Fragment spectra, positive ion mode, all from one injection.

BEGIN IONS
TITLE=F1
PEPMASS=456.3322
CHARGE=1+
79.0544 4 C6H7+
81.0700 13 C6H9+
83.0857 7 C6H11+
85.0285 100 C4H5O2+
87.0442 9 C4H7O2+
93.0700 4 C7H9+
95.0857 19 C7H11+
103.0392 9 C4H7O3+
107.0855 5 C8H11+
109.1012 8 C8H13+
119.0858 3
121.1013 5 C9H13+
123.1167 5 C9H15+
133.1010 3
135.1169 4 C10H15+
141.0546 50 C7H9O3+
159.0654 5 C7H11O4+
161.1322 5 C12H17+
163.1483 3
175.1476 3
245.2262 7 C18H29+
263.2362 10 C18H31O+
337.2735 49 C21H37O3+
421.2941 37 C25H41O5+ (loss of H2O + NH3)
END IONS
Tentative composition C25H46NO6+. RT = 6.5 min

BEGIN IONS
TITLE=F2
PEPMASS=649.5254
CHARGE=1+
79.0545 6 C6H7+
81.0700 65 C6H9+
83.0857 50 C6H11+
85.0649 7 C5H9O+
85.1013 8 C6H13+
93.0699 5 C7H9+
95.0855 79 C7H11+
97.1012 71 C7H13+
107.0856 4 C8H11+
109.1012 53 C8H13+
111.1168 35 C8H15+
121.1013 10 C9H13+
123.1168 33 C9H15+
125.1325 15 C9H17+
135.1168 12 C10H15+
137.1324 16 C10H17+
139.1480 4
149.1325 7 C11H17+
151.1483 8 C11H19+
165.1640 5 C12H21+
391.3941 4
407.4243 5 C28H55O+
409.4056 3
415.4300 49
433.4404 100
451.4510 16 C30H59O2+
469.4612 5 C30H61O3+
487.4713 6 C30H63O4+
END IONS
Ion formula C36H73O9+; adduct and structure open. RT = 6.6 min

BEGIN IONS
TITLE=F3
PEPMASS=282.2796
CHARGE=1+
81.0702 28 C6H9+
83.0857 57 C6H11+
85.1013 13 C6H13+
93.0700 17 C7H9+
95.0854 33 C7H11+
97.0649 15 C6H9O+
97.1012 61 C7H13+
100.0755 14 C5H10NO+
107.0854 14 C8H11+
109.1012 18 C8H13+
111.0802 17 C7H11O+
111.1167 27 C8H15+
114.0913 20 C6H12NO+
121.1013 20 C9H13+
123.1169 12 C9H15+
125.0959 11 C8H13O+
125.1324 9 C9H17+
128.1070 12 C7H14NO+
135.1168 32 C10H15+
137.1325 11 C10H17+
149.1327 24 C11H17+
163.1485 16
231.1205 8
241.1236 9
247.2424 39 C18H31+ (loss of H2O + NH3)
252.1262 18
265.2525 36 C18H33O+ (loss of NH3)
282.2790 100 precursor
END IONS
A weak lead: FA 18:1 amide, C18H35NO, [M+H]+. RT = 6.8 min

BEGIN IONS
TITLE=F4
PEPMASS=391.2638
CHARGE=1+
81.0700 17 C6H9+
91.0543 12 C7H7+
93.0698 33 C7H9+
95.0490 16 C6H7O+
95.0854 16 C7H11+
105.0697 24 C8H9+
107.0853 13 C8H11+
109.1012 10 C8H13+
119.0854 38 C9H11+
121.0646 20 C8H9O+
121.1008 20 C9H13+
131.0855 14 C10H11+
133.0647 100 C9H9O+
133.1011 17 C10H13+
137.0962 13 C9H13O+
139.1117 19 C9H15O+
143.0854 19 C11H11+
145.1012 24 C11H13+
147.0803 12 C10H11O+
147.1165 22 C11H15+
149.0234 61
157.1012 26 C12H13+
159.1167 18 C12H15+
161.0960 18 C11H13O+
169.1008 10 C13H13+
171.1172 11 C13H15+
185.1325 12 C14H17+
203.1428 37 C14H19O+
END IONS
Tentative composition C27H35O2+. RT = 6.8 min.
Candidates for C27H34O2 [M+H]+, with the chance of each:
CC(C=CC=O)=CC=CC=C(C)C=CC=C(C)C=CC1=C(C)C(=O)CCC1(C)C (in silico), p=21%
other, p=79%

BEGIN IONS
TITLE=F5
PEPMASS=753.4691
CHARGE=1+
81.0700 3
93.0698 8 C7H9+
95.0855 5 C7H11+
105.0700 6 C8H9+
107.0855 5 C8H11+
109.1012 3
119.0854 11 C9H11+
121.1008 3
133.1012 8 C10H13+
135.1169 3
143.0854 4
145.1009 8 C11H13+
157.1013 4 C12H13+
159.1169 5 C12H15+
169.1004 4 C13H13+
173.1328 4 C13H17+
187.0576 100 C6H12NaO5+
197.1322 5 C15H17+
483.3224 4
589.4009 29 C40H54NaO2+
753.4674 16 precursor
END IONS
C46H66NaO7+; most likely C46H66O7 as [M+Na]+. No structure assigned. RT = 6.9 min.
Candidates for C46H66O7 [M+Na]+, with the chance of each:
Myxoxanthophyll, CC(C=CC=C(C)C=CC=C(C)C=CC(OC1OC(C)C(O)C(O)C1O)C(C)(C)O)=CC=CC=C(C)C=CC=C(C)C=CC1=C(C)CC(O)CC1(C)C, p=16%
other, p=84%

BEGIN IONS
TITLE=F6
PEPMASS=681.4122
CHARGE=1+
109.1011 3 C8H13+
157.1010 1 C12H13+
172.8498 1
279.8448 1
398.6894 1
449.2815 4 C31H38NaO+
467.2916 3 C31H40NaO2+
509.3014 3 C33H42NaO3+
519.7232 1
527.3110 11
558.6447 1
603.3785 11 C40H52NaO3+ (loss of C2H6O3)
621.3889 6 C40H54NaO4+ (loss of C2H4O2)
663.4005 5 C42H56NaO5+ (loss of H2O)
663.5002 1
681.4121 100 precursor
END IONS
Ion formula C42H58NaO6+; adduct and structure open. Class: Prenol lipids. RT = 6.9 min

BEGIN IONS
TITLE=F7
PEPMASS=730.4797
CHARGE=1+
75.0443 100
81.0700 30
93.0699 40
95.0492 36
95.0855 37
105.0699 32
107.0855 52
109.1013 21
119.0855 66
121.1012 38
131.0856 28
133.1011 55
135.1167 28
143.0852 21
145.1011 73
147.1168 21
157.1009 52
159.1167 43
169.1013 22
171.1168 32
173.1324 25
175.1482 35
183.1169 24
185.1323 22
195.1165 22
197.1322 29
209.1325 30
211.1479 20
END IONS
Low-mass fragments fit 173.1324 C13H17+, 171.1168 C13H15+, 169.1013 C13H13+, 159.1167 C12H15+, 157.1009 C12H13+, 147.1168 C11H15+, 145.1011 C11H13+, 143.0852 C11H11+, 135.1167 C10H15+, 133.1011 C10H13+, 131.0856 C10H11+, 121.1012 C9H13+, 119.0855 C9H11+, 109.1013 C8H13+, 107.0855 C8H11+, 105.0699 C8H9+, 95.0855 C7H11+, 95.0492 C6H7O+, 93.0699 C7H9+, 81.0700 C6H9+, 75.0443 C3H7O2+. Formula candidates: C42H69NO7P+ (score 0.28, explains 100%). RT = 6.9 min

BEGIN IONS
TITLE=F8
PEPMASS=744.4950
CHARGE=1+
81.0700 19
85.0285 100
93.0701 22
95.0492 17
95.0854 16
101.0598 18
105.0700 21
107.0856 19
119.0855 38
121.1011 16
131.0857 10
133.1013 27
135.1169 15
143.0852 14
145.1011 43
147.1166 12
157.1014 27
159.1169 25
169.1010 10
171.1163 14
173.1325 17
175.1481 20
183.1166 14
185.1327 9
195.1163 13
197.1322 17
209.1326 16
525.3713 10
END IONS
Low-mass fragments fit 173.1325 C13H17+, 171.1163 C13H15+, 169.1010 C13H13+, 159.1169 C12H15+, 157.1014 C12H13+, 147.1166 C11H15+, 145.1011 C11H13+, 143.0852 C11H11+, 135.1169 C10H15+, 133.1013 C10H13+, 131.0857 C10H11+, 121.1011 C9H13+, 119.0855 C9H11+, 107.0856 C8H11+, 105.0700 C8H9+, 101.0598 C5H9O2+, 95.0854 C7H11+, 95.0492 C6H7O+, 93.0701 C7H9+, 85.0285 C4H5O2+, 81.0700 C6H9+. Formula candidates: C43H71NO7P+ (score 0.23, explains 100%). RT = 7.5 min

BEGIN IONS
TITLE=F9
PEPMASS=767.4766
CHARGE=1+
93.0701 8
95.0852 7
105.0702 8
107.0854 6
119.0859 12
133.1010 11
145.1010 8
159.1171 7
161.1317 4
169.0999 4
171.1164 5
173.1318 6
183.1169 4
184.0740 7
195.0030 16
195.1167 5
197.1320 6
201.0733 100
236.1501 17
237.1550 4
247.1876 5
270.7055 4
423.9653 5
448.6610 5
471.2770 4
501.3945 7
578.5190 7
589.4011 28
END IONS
Low-mass fragments fit 173.1318 C13H17+, 159.1171 C12H15+, 145.1010 C11H13+, 133.1010 C10H13+, 119.0859 C9H11+, 107.0854 C8H11+, 105.0702 C8H9+, 95.0852 C7H11+, 93.0701 C7H9+. RT = 7.6 min

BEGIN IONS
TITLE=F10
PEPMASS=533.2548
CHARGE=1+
237.7379 2
403.3746 2
456.2266 2
461.2377 2
471.2540 2
487.2486 4 C32H31N4O+ (loss of CH2O2)
500.2197 10 C32H28N4O2+•
505.2595 6 C32H33N4O2+ (loss of CO)
515.2438 63 C33H31N4O2+ (loss of H2O)
533.2543 100 precursor
END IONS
C33H33N4O3+; most likely C33H32N4O3 as [M+H]+. No structure assigned. RT = 7.7 min

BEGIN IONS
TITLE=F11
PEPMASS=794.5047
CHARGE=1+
86.0966 13 C5H12N+
105.0699 5 C8H9+
120.0808 100 C8H10N+
188.1434 57 C13H18N+
216.1383 4
234.1123 7 C13H16NO3+
234.1484 7 C14H20NO2+
256.2268 10 C15H30NO2+
302.1742 6 C18H24NO3+
319.2015 23 C18H27N2O3+
347.1974 5 C19H27N2O4+
386.2697 6 C24H36NO3+
387.2639 11 C23H35N2O3+
403.2961 17 C24H39N2O3+
415.2588 10 C24H35N2O4+
471.3579 5 C29H47N2O3+
499.3523 4
602.4147 7
630.4098 4 C35H56N3O7+
749.4839 28 C43H65N4O7+ (loss of CH3NO)
END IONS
C44H68N5O8+; most likely C44H64N4O8 as [M+NH4]+. No structure assigned. RT = 7.7 min

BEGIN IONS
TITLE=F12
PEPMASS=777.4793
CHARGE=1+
86.0965 14 C5H12N+
105.0699 6 C8H9+
120.0807 100 C8H10N+
188.1432 59 C13H18N+
216.1383 4 C14H18NO+
234.1123 5 C13H16NO3+
234.1489 9 C14H20NO2+
256.2271 9 C15H30NO2+
302.1750 8 C18H24NO3+
319.2015 21 C18H27N2O3+
347.1963 3
386.2689 5 C24H36NO3+
387.2639 10 C23H35N2O3+
403.2953 13 C24H39N2O3+
415.2591 9 C24H35N2O4+
471.3577 4 C29H47N2O3+
499.3538 5 C30H47N2O4+
749.4841 18 C43H65N4O7+ (loss of CO)
END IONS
C44H65N4O8+; most likely C44H64N4O8 as [M+H]+. No structure assigned. RT = 7.8 min

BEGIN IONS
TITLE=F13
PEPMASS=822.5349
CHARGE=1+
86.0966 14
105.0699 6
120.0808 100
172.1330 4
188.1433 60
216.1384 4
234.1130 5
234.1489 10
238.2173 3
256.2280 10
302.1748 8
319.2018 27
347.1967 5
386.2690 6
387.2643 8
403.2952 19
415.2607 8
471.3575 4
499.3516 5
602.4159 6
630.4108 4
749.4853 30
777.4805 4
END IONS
Low-mass fragments fit 120.0808 C8H10N+, 105.0699 C8H9+, 86.0966 C5H12N+. Possible markers: 120.0808 (phenylalanine immonium). RT = 7.8 min

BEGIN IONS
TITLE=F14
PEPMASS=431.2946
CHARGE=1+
81.0700 8 C6H9+
90.9767 8
91.0542 7 C7H7+
93.0700 16 C7H9+
95.0854 15 C7H11+
105.0698 14 C8H9+
107.0855 16 C8H11+
119.0856 22 C9H11+
121.1014 15 C9H13+
131.0855 13 C10H11+
133.0648 100 C9H9O+
133.1007 11 C10H13+
135.0804 9 C9H11O+
137.0966 10 C9H13O+
139.1117 10 C9H15O+
143.0856 12 C11H11+
145.1009 14 C11H13+
147.0806 9 C10H11O+
147.1166 9 C11H15+
157.1014 22 C12H13+
159.1165 7 C12H15+
161.0962 14 C11H13O+
171.1167 9 C13H15+
173.1326 7 C13H17+
185.1328 10 C14H17+
197.1318 9 C15H17+
203.1431 41 C14H19O+
209.1331 10 C16H17+
END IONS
C30H39O2+; most likely C30H38O2 as [M+H]+. No structure assigned. RT = 7.9 min.
Candidates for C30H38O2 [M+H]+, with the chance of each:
CC(C=O)=CC=CC(C)=CC=CC=C(C)C=CC=C(C)C=CC1=C(C)C(=O)CCC1(C)C (in silico), p=14%
other, p=86%

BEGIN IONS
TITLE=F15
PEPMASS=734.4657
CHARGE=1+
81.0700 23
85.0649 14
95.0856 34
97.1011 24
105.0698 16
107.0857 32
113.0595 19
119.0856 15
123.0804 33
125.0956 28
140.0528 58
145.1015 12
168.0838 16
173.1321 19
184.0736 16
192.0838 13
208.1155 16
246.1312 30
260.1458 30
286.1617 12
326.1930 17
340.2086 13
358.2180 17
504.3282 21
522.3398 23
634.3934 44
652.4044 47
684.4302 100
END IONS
Low-mass fragments fit 173.1321 C13H17+, 145.1015 C11H13+, 123.0804 C8H11O+, 119.0856 C9H11+, 107.0857 C8H11+, 105.0698 C8H9+, 97.1011 C7H13+, 95.0856 C7H11+, 85.0649 C5H9O+, 81.0700 C6H9+. RT = 8.1 min

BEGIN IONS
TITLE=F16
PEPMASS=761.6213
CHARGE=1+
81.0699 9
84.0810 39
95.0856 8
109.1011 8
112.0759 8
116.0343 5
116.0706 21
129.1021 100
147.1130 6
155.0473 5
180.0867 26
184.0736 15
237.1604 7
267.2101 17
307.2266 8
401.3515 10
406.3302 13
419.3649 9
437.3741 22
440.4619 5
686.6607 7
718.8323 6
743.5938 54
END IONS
Low-mass fragments fit 147.1130 C6H15N2O2+, 129.1021 C6H13N2O+, 116.0706 C5H10NO2+, 112.0759 C6H10NO+, 109.1011 C8H13+, 95.0856 C7H11+, 84.0810 C5H10N+, 81.0699 C6H9+. Possible markers: 84.0810 (lysine or pipecolate immonium). RT = 8.2 min

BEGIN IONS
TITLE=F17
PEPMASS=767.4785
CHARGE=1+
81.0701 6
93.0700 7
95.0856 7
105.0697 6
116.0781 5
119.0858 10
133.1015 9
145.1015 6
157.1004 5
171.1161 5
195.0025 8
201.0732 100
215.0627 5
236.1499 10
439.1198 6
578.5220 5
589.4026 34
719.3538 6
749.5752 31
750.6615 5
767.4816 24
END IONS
Low-mass fragments fit 145.1015 C11H13+, 133.1015 C10H13+, 119.0858 C9H11+, 105.0697 C8H9+, 95.0856 C7H11+, 93.0700 C7H9+, 81.0701 C6H9+. RT = 8.3 min

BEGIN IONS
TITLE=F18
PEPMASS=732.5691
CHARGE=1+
86.0965 9 C5H12N+
95.0856 4
123.0162 3
124.9996 5 C2H6O4P+
130.1068 3
130.9472 4
184.0734 100 C5H15NO4P+
278.2267 4
353.0296 4
444.9973 4
446.3847 7
577.5219 8
645.5059 58
658.5407 9
716.8354 5
732.5771 41
END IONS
A weak lead: SM 34:3;O3, C39H75N2O7P, [M+NH4]+. A better scan would help confirm this. RT = 8.3 min

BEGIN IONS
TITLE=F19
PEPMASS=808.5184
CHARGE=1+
86.0965 18 C5H12N+
105.0701 5 C8H9+
120.0808 100 C8H10N+
146.9822 4
158.1180 3
184.0730 23 C9H12O4+•
188.1433 56 C13H18N+
216.1392 5 C14H18NO+
220.0972 3
234.1480 5
284.2576 8 C17H34NO2+
288.1592 10 C17H22NO3+
305.1861 35 C17H25N2O3+
333.1815 6 C18H25N2O4+
373.2482 18 C22H33N2O3+
401.2457 12 C26H31N3O+•
414.3015 3
431.3260 11 C26H43N2O3+
452.2563 3
499.3869 3
527.3809 4 C27H51N4O6+
616.4314 8 C35H58N3O6+
644.4244 4
763.5023 33 C44H67N4O7+ (loss of CH3NO)
791.4976 4 C45H67N4O8+ (loss of NH3)
END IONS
Tentative composition C45H70N5O8+. RT = 8.4 min

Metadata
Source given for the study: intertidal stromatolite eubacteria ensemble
Instrument: Q Exactive
Preparation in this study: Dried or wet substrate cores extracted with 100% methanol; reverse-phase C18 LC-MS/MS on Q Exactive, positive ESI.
Extract: methanol (100%)
Method: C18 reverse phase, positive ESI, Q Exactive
Core depth: top
Material: stromatolite substrate core
Setting: Middle of pool
Time: day 1
Study: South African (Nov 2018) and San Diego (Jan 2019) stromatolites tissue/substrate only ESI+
